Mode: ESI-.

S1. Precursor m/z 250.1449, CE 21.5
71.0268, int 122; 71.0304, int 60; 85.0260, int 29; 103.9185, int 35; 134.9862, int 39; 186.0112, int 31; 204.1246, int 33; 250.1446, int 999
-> Reads as inorganic or metal-containing ion. A better scan would help confirm this. RT 21.1 min.

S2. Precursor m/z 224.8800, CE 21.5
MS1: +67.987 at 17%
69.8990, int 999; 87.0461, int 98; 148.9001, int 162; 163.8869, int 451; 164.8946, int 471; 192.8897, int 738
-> Reads as inorganic or metal-containing ion. RT 21.1 min.

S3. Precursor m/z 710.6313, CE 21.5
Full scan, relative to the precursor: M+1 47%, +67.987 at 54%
71.0220, int 40; 71.0238, int 51; 71.0279, int 112; 137.1334, int 32; 149.1427, int 36; 184.0803, int 35; 210.0563, int 37; 214.2655, int 33; 243.0614, int 38; 548.7055, int 33; 664.6251, int 999 [C42H82NO4- (CH2O2 lost)]
-> Composition C43H84NO6-; not identified further. A better scan would help confirm this. RT 21.1 min.

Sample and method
Source: Solanum lycopersicum
Instrument: Thermo Q Exactive Plus Orbitrap
Sample: method: C30 reversed phase, negative mode; treatment: control (no waterlogging); strain: Moneymaker; material: roots; extract: isopropanol/chloroform/methanol lipid extraction
Study: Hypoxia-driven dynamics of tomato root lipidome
